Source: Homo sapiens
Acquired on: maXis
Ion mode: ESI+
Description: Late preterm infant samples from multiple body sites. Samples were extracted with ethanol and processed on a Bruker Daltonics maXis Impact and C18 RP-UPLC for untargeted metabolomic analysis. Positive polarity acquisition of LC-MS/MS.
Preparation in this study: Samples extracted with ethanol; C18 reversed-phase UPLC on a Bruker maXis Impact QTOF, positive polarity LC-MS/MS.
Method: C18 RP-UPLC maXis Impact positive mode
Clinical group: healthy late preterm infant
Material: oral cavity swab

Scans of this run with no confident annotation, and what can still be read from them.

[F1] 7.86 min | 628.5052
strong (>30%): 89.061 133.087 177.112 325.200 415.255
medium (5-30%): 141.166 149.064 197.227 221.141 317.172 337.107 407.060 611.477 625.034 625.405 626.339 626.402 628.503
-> Tentative composition C32H70NO10+. This scan alone may not settle the call. Estimated probability 0.72.
Annotated peaks: 89.061 C4H9O2+; 133.087 C6H13O3+; 141.166 C10H21+; 177.112 C8H17O4+; 197.227 C14H29+; 325.200 C18H29O5+; 415.255 C18H39O10+; 611.477 C32H67O10+; 628.503 C32H70NO10+ precursor
Ranked candidates for C32H66O10 [M+NH4]+: 0.30 CCCCCCCCCCCCCCOCCOCCOCCOCCOCCOCCOCCOCCOCCO; 0.04 CCCCCCCCOCCOCCOCCOCCOCCOCCOCCOCCOCCOCCCCCC; 0.03 CCCCCCCOCCOCCOCCOCCOCCOCCOCCOCCOCCOCCCCCCC; 0.63 not listed

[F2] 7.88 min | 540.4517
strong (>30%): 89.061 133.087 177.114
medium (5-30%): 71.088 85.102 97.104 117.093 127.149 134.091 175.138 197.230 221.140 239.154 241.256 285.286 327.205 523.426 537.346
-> Tentatively CCCCCCCCCCCCCCOCCOCCOCCOCCOCCOCCOCCO or a related isomer (C28H58O8, [M+NH4]+). This scan alone may not settle the call. Estimated probability 0.59.
Annotated peaks: 85.102 C6H13+; 117.093 C6H13O2+; 127.149 C9H19+; 327.205 C14H31O8+; 523.426 C28H59O8+
Ranked candidates for C28H58O8 [M+NH4]+: 0.59 CCCCCCCCCCCCCCOCCOCCOCCOCCOCCOCCOCCO; 0.41 not listed

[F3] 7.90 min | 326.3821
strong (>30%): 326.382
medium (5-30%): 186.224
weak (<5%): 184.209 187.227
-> Tentatively Didecyl-dimethylammonium, CCCCCCCCCC[N+](C)(C)CCCCCCCCCC or a related isomer (C22H48N, [M]+). This scan alone may not settle the call. Estimated probability 0.63.
Annotated peaks: 186.224 C12H28N+; 326.382 C22H48N+ precursor
Ranked candidates for C22H48N [M]+: 0.63 Didecyl-dimethylammonium, CCCCCCCCCC[N+](C)(C)CCCCCCCCCC; 0.37 not listed

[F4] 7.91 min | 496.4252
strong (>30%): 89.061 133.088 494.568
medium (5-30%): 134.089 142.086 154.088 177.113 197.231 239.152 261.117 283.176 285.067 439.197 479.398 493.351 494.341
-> Tentative composition C26H58NO7+. This scan alone may not settle the call. Estimated probability 0.90.
Annotated peaks: 154.088 C8H12NO2+; 283.176 C12H27O7+; 479.398 C26H55O7+

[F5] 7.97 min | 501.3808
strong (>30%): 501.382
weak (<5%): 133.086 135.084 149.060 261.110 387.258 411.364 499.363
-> Tentative composition C26H54NaO7+. This ion alone may not settle the call.

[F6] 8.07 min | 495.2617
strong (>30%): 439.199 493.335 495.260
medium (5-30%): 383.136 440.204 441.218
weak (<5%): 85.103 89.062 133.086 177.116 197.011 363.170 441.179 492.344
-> Tentative composition C30H40O4P+. This scan alone may not settle the call.

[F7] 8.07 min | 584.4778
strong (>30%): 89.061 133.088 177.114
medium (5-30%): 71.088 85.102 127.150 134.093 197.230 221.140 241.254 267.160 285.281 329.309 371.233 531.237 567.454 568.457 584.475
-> Tentative composition C30H66NO9+. This scan alone may not settle the call. Estimated probability 0.66.
Annotated peaks: 85.102 C6H13+; 89.061 C4H9O2+; 127.150 C9H19+; 133.088 C6H13O3+; 221.140 C10H21O5+; 241.254 C16H33O+; 267.160 C15H23O4+; 285.281 C18H37O2+; 567.454 C30H63O9+; 584.475 C30H66NO9+ precursor

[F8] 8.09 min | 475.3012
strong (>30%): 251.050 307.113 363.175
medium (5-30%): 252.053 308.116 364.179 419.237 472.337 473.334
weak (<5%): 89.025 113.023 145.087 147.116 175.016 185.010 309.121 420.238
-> C28H44O4P+; most likely C28H43O4P as [M+H]+. No structure assigned. Estimated probability 0.89.
Annotated peaks: 175.016 C6H8O4P+; 307.113 C16H20O4P+; 363.175 C20H28O4P+; 419.237 C24H36O4P+
Ranked candidates for C28H43O4P [M+H]+: 0.30 bis(2,4-ditert-butylphenyl) hydrogen phosphate, CC(C)(C)c1ccc(OP(=O)(O)Oc2ccc(C(C)(C)C)cc2C(C)(C)C)c(C(C)(C)C)c1; 0.07 bis(2,6-ditert-butylphenyl) hydrogen phosphate, CC(C)(C)c1cccc(C(C)(C)C)c1OP(=O)(O)Oc1c(C(C)(C)C)cccc1C(C)(C)C; 0.04 CC(C)(C)CC(C)(C)c1ccc(OP(=O)(O)Oc2ccc(C(C)(C)CC(C)(C)C)cc2)cc1; 0.03 bis(3,5-ditert-butylphenyl) hydrogen phosphate, CC(C)(C)c1cc(OP(=O)(O)Oc2cc(C(C)(C)C)cc(C(C)(C)C)c2)cc(C(C)(C)C)c1; 0.56 not listed

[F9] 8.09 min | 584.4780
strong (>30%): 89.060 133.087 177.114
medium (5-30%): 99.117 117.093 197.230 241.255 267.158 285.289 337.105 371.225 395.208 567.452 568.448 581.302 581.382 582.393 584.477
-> Tentatively CCCCCCCCCCCCCCOCCOCCOCCOCCOCCOCCOCCOCCO or a related isomer (C30H62O9, [M+NH4]+). This scan alone may not settle the call. Estimated probability 0.53.
Annotated peaks: 89.060 C4H9O2+; 99.117 C7H15+; 117.093 C6H13O2+; 133.087 C6H13O3+; 177.114 C8H17O4+; 241.255 C16H33O+; 267.158 C15H23O4+; 371.225 C16H35O9+; 567.452 C30H63O9+; 568.448 C29H62NO9+; 584.477 C30H66NO9+ precursor
Ranked candidates for C30H62O9 [M+NH4]+: 0.53 CCCCCCCCCCCCCCOCCOCCOCCOCCOCCOCCOCCOCCO; 0.47 not listed

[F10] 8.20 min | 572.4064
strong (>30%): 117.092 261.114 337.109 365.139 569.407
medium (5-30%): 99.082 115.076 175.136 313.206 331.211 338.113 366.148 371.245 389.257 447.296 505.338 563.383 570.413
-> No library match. No confident formula. Low-mass fragments fit 99.082 C6H11O+.

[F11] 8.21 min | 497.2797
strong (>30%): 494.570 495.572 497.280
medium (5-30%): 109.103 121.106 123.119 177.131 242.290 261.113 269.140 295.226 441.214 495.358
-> Tentative composition C24H41N4O5S+. This scan alone may not settle the call. Some main peaks are unassigned, so the spectrum may be mixed.

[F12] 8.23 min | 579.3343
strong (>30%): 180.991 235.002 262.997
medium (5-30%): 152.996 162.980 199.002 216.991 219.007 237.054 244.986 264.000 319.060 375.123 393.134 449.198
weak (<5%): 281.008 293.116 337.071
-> Tentative composition C28H52O10P+. This scan alone may not settle the call.

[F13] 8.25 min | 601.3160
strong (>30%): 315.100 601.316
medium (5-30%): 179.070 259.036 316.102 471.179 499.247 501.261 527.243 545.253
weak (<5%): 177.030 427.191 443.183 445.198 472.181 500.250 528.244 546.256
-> C28H51NaO10P+; most likely C28H51O10P as [M+Na]+. No structure assigned. This scan alone may not settle the call. Estimated probability 0.78.
Annotated peaks: 443.183 C19H33NaO8P+; 471.179 C20H33NaO9P+; 527.243 C24H41NaO9P+; 545.253 C24H43NaO10P+; 601.316 C28H51NaO10P+ precursor

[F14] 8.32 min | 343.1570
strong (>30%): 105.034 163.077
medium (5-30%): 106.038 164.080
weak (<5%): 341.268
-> Tentatively Di(propylene glycol) dibenzoate, CC(COCC(C)OC(=O)c1ccccc1)OC(=O)c1ccccc1 (C20H22O5, [M+H]+). Likely class: Benzene and substituted derivatives. Estimated probability 0.61.
Annotated peaks: 105.034 C7H5O+; 163.077 C10H11O2+
Ranked candidates for C20H22O5 [M+H]+: 0.61 Di(propylene glycol) dibenzoate, CC(COCC(C)OC(=O)c1ccccc1)OC(=O)c1ccccc1; 0.11 2-(2-benzoyloxypropoxy)propyl benzoate, CC(COC(=O)c1ccccc1)OCC(C)OC(=O)c1ccccc1; 0.10 3-(3-benzoyloxypropoxy)propyl benzoate, O=C(OCCCOCCCOC(=O)c1ccccc1)c1ccccc1; 0.09 2-(1-benzoyloxypropan-2-yloxy)propyl benzoate, CC(COC(=O)c1ccccc1)OC(C)COC(=O)c1ccccc1; 0.09 not listed

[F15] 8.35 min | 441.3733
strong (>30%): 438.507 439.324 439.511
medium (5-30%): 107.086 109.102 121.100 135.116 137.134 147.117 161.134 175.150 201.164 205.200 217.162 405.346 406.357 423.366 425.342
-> The ion is C30H49O2+. This scan alone may not settle the call. Some main peaks are unassigned, so the spectrum may be mixed.

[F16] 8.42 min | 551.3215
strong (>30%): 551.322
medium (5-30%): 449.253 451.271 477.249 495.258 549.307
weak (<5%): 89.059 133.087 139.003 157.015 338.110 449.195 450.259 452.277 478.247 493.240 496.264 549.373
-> Tentative composition C33H44FN2O4+. This scan alone may not settle the call. Estimated probability 0.72.
Annotated peaks: 449.253 C29H34FO3+; 477.249 C30H34FO4+; 551.322 C33H44FN2O4+ precursor
Ranked candidates for C33H43FN2O4 [M+H]+: 0.27 Cc1nc2c(cc(C3CCC(C)(C)CC3)n2C)c(-c2cc(F)c3c(c2C)CCCO3)c1C(OC(C)(C)C)C(=O)O; 0.73 not listed

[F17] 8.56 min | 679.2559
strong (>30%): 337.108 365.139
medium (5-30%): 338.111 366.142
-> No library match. Candidate ion formulas, none certain: C40H39O10+ (score 0.19, explains 88%).

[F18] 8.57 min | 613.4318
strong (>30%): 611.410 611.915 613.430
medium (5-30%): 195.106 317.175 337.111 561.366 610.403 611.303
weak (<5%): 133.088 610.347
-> Tentative composition C32H62NaO9+. This ion alone may not settle the call.

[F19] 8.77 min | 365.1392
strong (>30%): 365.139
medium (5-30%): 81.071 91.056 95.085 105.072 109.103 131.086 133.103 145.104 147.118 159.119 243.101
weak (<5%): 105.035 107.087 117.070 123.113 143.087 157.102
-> Tentative composition C22H21O5+. Estimated probability 0.68.
Annotated peaks: 81.071 C6H9+; 91.056 C7H7+; 95.085 C7H11+; 105.035 C7H5O+; 107.087 C8H11+; 109.103 C8H13+; 117.070 C9H9+; 131.086 C10H11+; 133.103 C10H13+; 143.087 C11H11+; 147.118 C11H15+; 157.102 C12H13+; 159.119 C12H15+; 243.101 C15H15O3+; 365.139 C22H21O5+ precursor

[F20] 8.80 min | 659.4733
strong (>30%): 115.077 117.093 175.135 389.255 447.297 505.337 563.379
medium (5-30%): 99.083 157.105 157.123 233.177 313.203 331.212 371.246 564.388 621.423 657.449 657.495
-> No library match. No confident formula. Low-mass fragments fit 117.093 C6H13O2+.

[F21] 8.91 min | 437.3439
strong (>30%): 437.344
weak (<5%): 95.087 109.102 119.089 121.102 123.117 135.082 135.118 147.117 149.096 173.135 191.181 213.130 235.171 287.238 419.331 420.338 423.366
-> The ion is C30H45O2+. This scan alone may not settle the call. Estimated probability 0.98.
Annotated peaks: 95.087 C7H11+; 109.102 C8H13+; 121.102 C9H13+; 123.117 C9H15+; 135.082 C9H11O+; 135.118 C10H15+; 147.117 C11H15+; 149.096 C10H13O+; 191.181 C14H23+; 213.130 C15H17O+; 235.171 C15H23O2+; 287.238 C20H31O+; 419.331 C30H43O+; 437.344 C30H45O2+ precursor
Ranked candidates for C30H44O2 [M+H]+: 0.05 CC1CCC2(C)CCC3(C)C(=CC(=O)C4C5(C)C=CC(=O)C(C)(C)C5CCC43C)C2C1C (in silico); 0.05 CC1(C)CCC2(C)CCC3(C)C(=CC(=O)C4C5(C)C=CC(=O)C(C)(C)C5CCC43C)C2C1 (in silico); 0.90 not listed

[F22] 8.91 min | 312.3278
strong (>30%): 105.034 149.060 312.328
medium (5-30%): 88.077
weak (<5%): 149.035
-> The ion is C20H42NO+. This scan alone may not settle the call.

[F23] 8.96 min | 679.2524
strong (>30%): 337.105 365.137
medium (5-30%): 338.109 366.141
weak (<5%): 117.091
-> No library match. Candidate ion formulas, none certain: C40H39O10+ (score 0.13, explains 88%).

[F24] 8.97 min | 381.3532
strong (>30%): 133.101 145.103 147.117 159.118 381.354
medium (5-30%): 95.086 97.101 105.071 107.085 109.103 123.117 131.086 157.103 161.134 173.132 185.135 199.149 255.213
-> C28H45+; most likely C28H48O2 as [M+H-2H2O]+. No structure assigned. Estimated probability 0.72.
Annotated peaks: 95.086 C7H11+; 97.101 C7H13+; 105.071 C8H9+; 107.085 C8H11+; 109.103 C8H13+; 123.117 C9H15+; 131.086 C10H11+; 133.101 C10H13+; 145.103 C11H13+; 147.117 C11H15+; 157.103 C12H13+; 159.118 C12H15+; 161.134 C12H17+; 173.132 C13H17+; 185.135 C14H17+; 199.149 C15H19+; 255.213 C19H27+; 381.354 C28H45+ precursor

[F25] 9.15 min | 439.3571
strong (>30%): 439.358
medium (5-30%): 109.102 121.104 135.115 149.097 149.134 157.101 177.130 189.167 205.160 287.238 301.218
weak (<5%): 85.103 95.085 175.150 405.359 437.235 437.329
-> Tentative composition C30H47O2+. Estimated probability 0.82.
Annotated peaks: 95.085 C7H11+; 109.102 C8H13+; 135.115 C10H15+; 149.097 C10H13O+; 149.134 C11H17+; 157.101 C12H13+; 175.150 C13H19+; 205.160 C14H21O+; 287.238 C20H31O+; 301.218 C20H29O2+; 439.358 C30H47O2+ precursor
Ranked candidates for C30H46O2 [M+H]+: 0.07 CC(C)C1=CC(=O)C2(C)C1CCC1(C)C2CCC2C3C4OCC3(CCC4(C)C)CCC21C; 0.04 CC1(C)C=CC(=O)C2(C)C1CCC1(C)C2CCC2C3C4OCC3(CCC4(C)C)CCC21C; 0.89 not listed
